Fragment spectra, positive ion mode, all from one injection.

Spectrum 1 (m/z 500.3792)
strong (>30%): 175.1329 [C9H19O3+] 117.0913 [C6H13O2+]
medium (5-30%): 483.3525 [C24H51O9+ loss of NH3] 233.1746 [C12H25O4+] 118.0946 115.0757 [C6H11O2+] 99.0809 [C6H11O+]
weak (<5%): 484.3563 291.2163 234.1778 176.1363 157.1221 101.0965 97.0652
Which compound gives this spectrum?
Likely PPG (8), CC(O)COC(C)COC(C)COC(C)COC(C)COC(C)COC(C)COC(C)CO (C24H50O9, [M+NH4]+). Likely class: Organooxygen compounds. (p = 0.77). It comes off at 236 s.
Structure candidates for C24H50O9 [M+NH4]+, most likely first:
- PPG (8), CC(O)COC(C)COC(C)COC(C)COC(C)COC(C)COC(C)COC(C)CO: 77%
- OCCCOCCCOCCCOCCCOCCCOCCCOCCCOCCCO: 5%
- CC(O)COC(C)COC(C)COC(C)COCC(C)OCC(C)OCC(C)OCC(C)O: 4%
- other: 14%

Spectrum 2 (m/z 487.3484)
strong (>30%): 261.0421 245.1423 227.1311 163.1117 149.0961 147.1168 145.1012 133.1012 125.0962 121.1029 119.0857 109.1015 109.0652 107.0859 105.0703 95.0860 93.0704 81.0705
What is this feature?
Low-mass fragments fit 147.1168 C11H15+, 145.1012 C11H13+, 125.0962 C8H13O+, 119.0857 C9H11+, 109.1015 C8H13+, 109.0652 C7H9O+, 107.0859 C8H11+, 105.0703 C8H9+, 95.0860 C7H11+, 93.0704 C7H9+, 81.0705 C6H9+. Formula candidates: C24H47N4O6+ (score 0.17, explains 96%). It comes off at 238 s.

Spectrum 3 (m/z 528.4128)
strong (>30%): 175.1329 [C9H19O3+] 117.0913 [C6H13O2+]
medium (5-30%): 483.3513 447.3473 233.1746 [C12H25O4+] 157.1221 [C9H17O2+] 133.0861 125.0963 [C8H13O+] 115.0756 [C6H11O2+] 107.0859 [C8H11+] 102.0917 99.0809 [C6H11O+] 99.0445 [C5H7O2+] 97.0653 [C6H9O+] 93.0704 [C7H9+] 89.0603 [C4H9O2+] 87.0447 [C4H7O2+] 81.0705 [C6H9+]
Identity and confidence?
Ion C26H58NO9+, likely [M+NH4]+ of C26H54O9; structure open. (p = 0.79). It comes off at 240 s.
Structure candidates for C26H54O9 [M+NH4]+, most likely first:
- CCOCC(C)OCC(C)OCC(C)OCC(C)OCC(C)OCC(C)OCC(C)OCC(C)O: 22%
- CCOC(C)COC(C)COC(C)COC(C)COC(C)COC(C)COC(C)COC(C)CO: 15%
- other: 63%

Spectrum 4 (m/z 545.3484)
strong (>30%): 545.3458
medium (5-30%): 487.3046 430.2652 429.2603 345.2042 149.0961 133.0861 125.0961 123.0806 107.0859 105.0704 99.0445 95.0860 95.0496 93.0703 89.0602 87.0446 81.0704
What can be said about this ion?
Low-mass fragments fit 149.0961 C10H13O+, 125.0961 C8H13O+, 123.0806 C8H11O+, 107.0859 C8H11+, 105.0704 C8H9+, 99.0445 C5H7O2+, 95.0860 C7H11+, 95.0496 C6H7O+, 93.0703 C7H9+, 89.0602 C4H9O2+, 87.0446 C4H7O2+, 81.0704 C6H9+. Possible markers: 89.0602 (polyethylene glycol unit). It comes off at 242 s.

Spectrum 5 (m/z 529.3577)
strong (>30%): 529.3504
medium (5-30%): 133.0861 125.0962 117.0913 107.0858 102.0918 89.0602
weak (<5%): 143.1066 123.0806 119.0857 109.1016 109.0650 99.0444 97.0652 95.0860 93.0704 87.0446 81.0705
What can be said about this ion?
Low-mass fragments fit 125.0962 C8H13O+, 123.0806 C8H11O+, 119.0857 C9H11+, 117.0913 C6H13O2+, 109.1016 C8H13+, 109.0650 C7H9O+, 107.0858 C8H11+, 102.0918 C5H12NO+, 99.0444 C5H7O2+, 97.0652 C6H9O+, 95.0860 C7H11+, 93.0704 C7H9+, 89.0602 C4H9O2+, 87.0446 C4H7O2+, 81.0705 C6H9+. Possible markers: 89.0602 (polyethylene glycol unit). It comes off at 242 s.

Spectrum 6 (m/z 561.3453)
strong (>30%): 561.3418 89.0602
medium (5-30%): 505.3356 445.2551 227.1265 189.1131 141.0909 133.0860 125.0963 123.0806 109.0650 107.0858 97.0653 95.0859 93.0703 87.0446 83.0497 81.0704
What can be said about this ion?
Low-mass fragments fit 125.0963 C8H13O+, 123.0806 C8H11O+, 109.0650 C7H9O+, 107.0858 C8H11+, 97.0653 C6H9O+, 95.0859 C7H11+, 93.0703 C7H9+, 89.0602 C4H9O2+, 87.0446 C4H7O2+, 83.0497 C5H7O+, 81.0704 C6H9+. Possible markers: 89.0602 (polyethylene glycol unit). It comes off at 243 s.

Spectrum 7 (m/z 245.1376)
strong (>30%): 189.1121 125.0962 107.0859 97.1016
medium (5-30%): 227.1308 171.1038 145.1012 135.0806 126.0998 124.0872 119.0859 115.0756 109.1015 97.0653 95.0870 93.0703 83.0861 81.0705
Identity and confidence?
Losses from the precursor: C6H10O5 to 83.0861. Formula candidates: C12H21O5+ (score 0.85, explains 78%). If right, neutral C12H20O5, [M+H]+. If C12H21O5+: assigned ions: 189.1121 C9H17O4+, 145.1012 C11H13+, 135.0806 C9H11O+, 125.0962 C8H13O+, 119.0859 C9H11+, 115.0756 C6H11O2+, 109.1015 C8H13+, 107.0859 C8H11+, 97.1016 C7H13+, 97.0653 C6H9O+, 93.0703 C7H9+, 83.0861 C6H11+, 81.0705 C6H9+. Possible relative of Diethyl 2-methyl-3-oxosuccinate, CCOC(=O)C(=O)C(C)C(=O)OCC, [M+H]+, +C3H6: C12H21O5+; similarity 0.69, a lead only. It comes off at 243 s.

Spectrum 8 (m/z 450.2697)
strong (>30%): 415.2323 [C21H35O8+ loss of H2O + NH3] 245.1380 [C12H21O5+] 227.1276 [C12H19O4+] 189.1120 [C9H17O4+] 125.0962 [C8H13O+]
medium (5-30%): 416.2357 397.2219 [C21H33O7+ loss of 2 H2O + NH3] 246.1413 228.1310 171.1017 [C9H15O3+] 153.0909 [C9H13O2+] 135.0804 [C9H11O+] 109.1015 [C8H13+] 107.0858 [C8H11+] 97.1016 [C7H13+] 93.0703 [C7H9+] 83.0861 [C6H11+] 81.0704 [C6H9+]
Annotation?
Tentative composition C21H40NO9+. It comes off at 244 s.

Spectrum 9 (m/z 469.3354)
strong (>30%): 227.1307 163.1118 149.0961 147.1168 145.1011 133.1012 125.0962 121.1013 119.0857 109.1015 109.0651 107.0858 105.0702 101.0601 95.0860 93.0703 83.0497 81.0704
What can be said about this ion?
Low-mass fragments fit 163.1118 C11H15O+, 147.1168 C11H15+, 145.1011 C11H13+, 125.0962 C8H13O+, 121.1013 C9H13+, 119.0857 C9H11+, 109.1015 C8H13+, 109.0651 C7H9O+, 107.0858 C8H11+, 105.0702 C8H9+, 101.0601 C5H9O2+, 95.0860 C7H11+, 93.0703 C7H9+, 83.0497 C5H7O+, 81.0704 C6H9+. Formula candidates: C27H49O4S+ (score 0.22, explains 95%); C23H49O9+ (score 0.10, explains 95%). It comes off at 245 s.

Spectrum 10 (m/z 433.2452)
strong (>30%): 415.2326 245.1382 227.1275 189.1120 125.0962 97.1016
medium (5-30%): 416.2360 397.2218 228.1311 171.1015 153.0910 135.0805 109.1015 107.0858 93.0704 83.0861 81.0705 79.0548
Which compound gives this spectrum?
Likely magnesium adduct ion: MgC18H39N3O5S+. (p = 0.54). It comes off at 245 s.

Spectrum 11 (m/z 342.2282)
strong (>30%): 268.1906 [C15H26NO3+ loss of C3H6O2] 249.1846 [C16H25O2+ loss of C2H7NO3] 228.1229 [C11H18NO4+] 189.1120 [C9H17O4+] 182.1174 [C10H16NO2+] 125.0962 [C8H13O+] 107.0858 [C8H11+] 97.1016 [C7H13+] 95.0860 [C7H11+] 76.0399 [C2H6NO2+]
medium (5-30%): 267.1953 [C16H27O3+ loss of C2H5NO2] 200.1280 [C10H18NO3+] 193.1586 [C13H21O+] 175.1480 [C13H19+] 171.1014 [C9H15O3+] 123.0806 [C8H11O+] 109.1015 [C8H13+] 93.0704 [C7H9+]
Best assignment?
A weak lead: FA 16:2;O2 amide of glycine, C18H31NO5, [M+H]+. (p = 0.55). It comes off at 246 s.

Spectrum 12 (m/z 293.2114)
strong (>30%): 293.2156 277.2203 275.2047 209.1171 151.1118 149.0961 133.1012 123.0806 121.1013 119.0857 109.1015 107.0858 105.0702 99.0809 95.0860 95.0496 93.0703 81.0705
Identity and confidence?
Low-mass fragments fit 151.1118 C10H15O+, 123.0806 C8H11O+, 121.1013 C9H13+, 119.0857 C9H11+, 109.1015 C8H13+, 107.0858 C8H11+, 105.0702 C8H9+, 99.0809 C6H11O+, 95.0860 C7H11+, 95.0496 C6H7O+, 93.0703 C7H9+, 81.0705 C6H9+. It comes off at 246 s.

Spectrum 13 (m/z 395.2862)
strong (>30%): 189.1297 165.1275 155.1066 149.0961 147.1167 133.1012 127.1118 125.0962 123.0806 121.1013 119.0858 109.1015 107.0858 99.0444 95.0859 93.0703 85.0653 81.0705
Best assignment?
Low-mass fragments fit 147.1167 C11H15+, 127.1118 C8H15O+, 125.0962 C8H13O+, 123.0806 C8H11O+, 121.1013 C9H13+, 119.0858 C9H11+, 109.1015 C8H13+, 107.0858 C8H11+, 99.0444 C5H7O2+, 95.0859 C7H11+, 93.0703 C7H9+, 85.0653 C5H9O+, 81.0705 C6H9+. It comes off at 247 s.

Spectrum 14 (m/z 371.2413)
strong (>30%): 371.2403 [C18H36NaO6+ precursor]
medium (5-30%): 329.1929 [C15H30NaO6+ loss of C3H6] 216.1229 109.1015 [C8H13+] 95.0860 [C7H11+]
weak (<5%): 330.1964 198.1126 173.1195 135.0804 [C9H11O+] 133.1013 125.0962 [C8H13O+] 119.0857 [C9H11+] 107.0858 [C8H11+] 97.1015 [C7H13+] 93.0703 [C7H9+] 83.0861 [C6H11+] 81.0705 [C6H9+] 79.0548 [C6H7+]
Best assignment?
Tentative composition C18H36NaO6+. A better scan would help confirm this. (p = 0.83). It comes off at 248 s.

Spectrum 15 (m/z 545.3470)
strong (>30%): 545.3455 [C30H50NaO7+ precursor]
medium (5-30%): 429.2617 [C24H38NaO5+] 345.2034 [C19H30NaO4+] 145.1028 133.0860 125.0962 [C8H13O+] 123.0807 [C8H11O+] 119.0872 109.0652 [C7H9O+] 107.0858 [C8H11+] 99.0444 [C5H7O2+] 95.0860 [C7H11+] 95.0495 [C6H7O+] 93.0702 [C7H9+] 89.0602 87.0447 [C4H7O2+] 83.0497 [C5H7O+] 81.0704 [C6H9+]
Annotation?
Tentative composition C30H50NaO7+. A better scan would help confirm this. (p = 0.67). It comes off at 248 s.

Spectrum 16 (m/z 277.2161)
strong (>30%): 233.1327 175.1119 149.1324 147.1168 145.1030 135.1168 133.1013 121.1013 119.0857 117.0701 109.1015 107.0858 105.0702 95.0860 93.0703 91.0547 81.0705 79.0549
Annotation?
Low-mass fragments fit 149.1324 C11H17+, 147.1168 C11H15+, 135.1168 C10H15+, 121.1013 C9H13+, 119.0857 C9H11+, 117.0701 C9H9+, 109.1015 C8H13+, 107.0858 C8H11+, 105.0702 C8H9+, 95.0860 C7H11+, 93.0703 C7H9+, 91.0547 C7H7+, 81.0705 C6H9+, 79.0549 C6H7+. Possible markers: 91.0547 (benzyl or tropylium). It comes off at 248 s.

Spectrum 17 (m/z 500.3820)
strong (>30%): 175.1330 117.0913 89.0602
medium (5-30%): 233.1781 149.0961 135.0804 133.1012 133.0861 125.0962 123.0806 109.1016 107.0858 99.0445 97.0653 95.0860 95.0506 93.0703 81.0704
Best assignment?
Low-mass fragments fit 125.0962 C8H13O+, 123.0806 C8H11O+, 117.0913 C6H13O2+, 109.1016 C8H13+, 107.0858 C8H11+, 99.0445 C5H7O2+, 97.0653 C6H9O+, 95.0860 C7H11+, 93.0703 C7H9+, 89.0602 C4H9O2+, 81.0704 C6H9+. Possible markers: 89.0602 (polyethylene glycol unit). It comes off at 249 s.

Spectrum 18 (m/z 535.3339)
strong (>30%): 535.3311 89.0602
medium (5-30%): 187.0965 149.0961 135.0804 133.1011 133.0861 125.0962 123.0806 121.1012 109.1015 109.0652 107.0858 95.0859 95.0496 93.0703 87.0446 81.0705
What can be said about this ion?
Low-mass fragments fit 125.0962 C8H13O+, 123.0806 C8H11O+, 121.1012 C9H13+, 109.1015 C8H13+, 109.0652 C7H9O+, 107.0858 C8H11+, 95.0859 C7H11+, 95.0496 C6H7O+, 93.0703 C7H9+, 89.0602 C4H9O2+, 87.0446 C4H7O2+, 81.0705 C6H9+. Possible markers: 89.0602 (polyethylene glycol unit). It comes off at 250 s.

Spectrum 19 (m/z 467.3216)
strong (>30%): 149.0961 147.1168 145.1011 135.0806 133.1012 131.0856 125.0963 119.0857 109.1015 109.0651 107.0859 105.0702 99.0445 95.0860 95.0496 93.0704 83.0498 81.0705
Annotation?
Formula candidates: C23H47O9+ (score 0.83, explains 100%). If right, neutral C23H46O9, [M+H]+. If C23H47O9+: main product ions: 149.0961 C10H13O+, 147.1168 C11H15+, 145.1011 C11H13+, 135.0806 C9H11O+, 131.0856 C10H11+, 125.0963 C8H13O+, 119.0857 C9H11+, 109.1015 C8H13+, 109.0651 C7H9O+, 107.0859 C8H11+, 105.0702 C8H9+, 99.0445 C5H7O2+, 95.0860 C7H11+, 95.0496 C6H7O+, 93.0704 C7H9+, 83.0498 C5H7O+, 81.0705 C6H9+. It comes off at 250 s.

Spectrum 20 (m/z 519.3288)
strong (>30%): 519.3356 [C30H47O7+ precursor] 287.1963 255.1704 215.1273 [C11H19O4+] 149.0961 [C10H13O+] 143.1197 133.0861 129.0547 [C6H9O3+] 125.0962 [C8H13O+] 111.0443 [C6H7O2+] 109.1015 [C8H13+] 107.0872 105.0702 [C8H9+] 95.0860 [C7H11+] 93.0704 [C7H9+] 89.0602 83.0861 [C6H11+] 81.0705 [C6H9+]
What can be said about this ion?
Tentative composition C30H47O7+. (p = 0.86). It comes off at 252 s.

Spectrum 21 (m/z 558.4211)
strong (>30%): 175.1328 [C9H19O3+] 117.0912 [C6H13O2+]
medium (5-30%): 233.1746 [C12H25O4+] 176.1362 118.0945 115.0756 [C6H11O2+] 99.0809 [C6H11O+]
weak (<5%): 541.3940 291.2163 234.1776 157.1222 101.0964 [C6H13O+]
What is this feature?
Tentatively PPG (9), CC(O)COC(C)COC(C)COC(C)COC(C)COC(C)COC(C)COC(C)COC(C)CO (C27H56O10, [M+NH4]+). (p = 0.67). It comes off at 253 s.
Structure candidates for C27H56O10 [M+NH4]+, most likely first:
- PPG (9), CC(O)COC(C)COC(C)COC(C)COC(C)COC(C)COC(C)COC(C)COC(C)CO: 67%
- other: 33%

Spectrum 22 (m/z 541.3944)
strong (>30%): 175.1328 [C9H19O3+] 117.0912 [C6H13O2+]
medium (5-30%): 233.1745 [C12H25O4+] 118.0945 115.0756 [C6H11O2+] 99.0808 [C6H11O+]
weak (<5%): 447.3473 176.1364 157.1221 101.0965 [C6H13O+] 97.0652
What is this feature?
Tentatively PPG (9), CC(O)COC(C)COC(C)COC(C)COC(C)COC(C)COC(C)COC(C)COC(C)CO (C27H56O10, [M+H]+). Likely class: Organooxygen compounds. (p = 0.67). It comes off at 254 s.
Structure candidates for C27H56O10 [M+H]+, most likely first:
- PPG (9), CC(O)COC(C)COC(C)COC(C)COC(C)COC(C)COC(C)COC(C)COC(C)CO: 67%
- other: 33%

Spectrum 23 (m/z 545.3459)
strong (>30%): 545.3458 [C30H50NaO7+ precursor]
medium (5-30%): 429.2610 [C24H38NaO5+] 227.1274 [C12H19O4+] 213.1120 [C11H17O4+] 199.0964 [C10H15O4+] 189.1145 175.0985 133.0860 125.0963 [C8H13O+] 117.0913 [C6H13O2+] 107.0859 [C8H11+] 99.0445 [C5H7O2+] 97.1016 [C7H13+] 95.0861 [C7H11+] 93.0704 [C7H9+] 89.0602 83.0861 [C6H11+] 81.0705 [C6H9+]
Annotation?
Tentative composition C30H50NaO7+. A better scan would help confirm this. (p = 0.68). It comes off at 254 s.

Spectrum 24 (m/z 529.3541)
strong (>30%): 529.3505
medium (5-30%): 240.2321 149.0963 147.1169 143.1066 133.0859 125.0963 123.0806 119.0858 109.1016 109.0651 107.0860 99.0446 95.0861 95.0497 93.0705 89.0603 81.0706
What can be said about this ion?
Low-mass fragments fit 149.0963 C10H13O+, 147.1169 C11H15+, 125.0963 C8H13O+, 123.0806 C8H11O+, 119.0858 C9H11+, 109.1016 C8H13+, 109.0651 C7H9O+, 107.0860 C8H11+, 99.0446 C5H7O2+, 95.0861 C7H11+, 95.0497 C6H7O+, 93.0705 C7H9+, 89.0603 C4H9O2+, 81.0706 C6H9+. Possible markers: 89.0603 (polyethylene glycol unit). It comes off at 255 s.

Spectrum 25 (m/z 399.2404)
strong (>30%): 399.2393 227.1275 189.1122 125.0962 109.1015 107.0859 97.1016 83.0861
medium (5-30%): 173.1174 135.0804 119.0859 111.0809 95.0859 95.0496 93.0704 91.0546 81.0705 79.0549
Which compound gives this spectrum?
Low-mass fragments fit 173.1174 C9H17O3+, 125.0962 C8H13O+, 119.0859 C9H11+, 111.0809 C7H11O+, 109.1015 C8H13+, 107.0859 C8H11+, 97.1016 C7H13+, 95.0859 C7H11+, 95.0496 C6H7O+, 93.0704 C7H9+, 91.0546 C7H7+, 83.0861 C6H11+, 81.0705 C6H9+, 79.0549 C6H7+. Formula candidates: C18H39O7S+ (score 0.29, explains 94%). It comes off at 256 s.

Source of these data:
Source given for the study: environmental samples
Instrument: Q Exactive
Study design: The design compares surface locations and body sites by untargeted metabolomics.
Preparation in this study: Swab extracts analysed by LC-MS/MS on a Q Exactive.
Area: passenger
Material: car surface swab
Title: MS Human habitat Group 3
Tags: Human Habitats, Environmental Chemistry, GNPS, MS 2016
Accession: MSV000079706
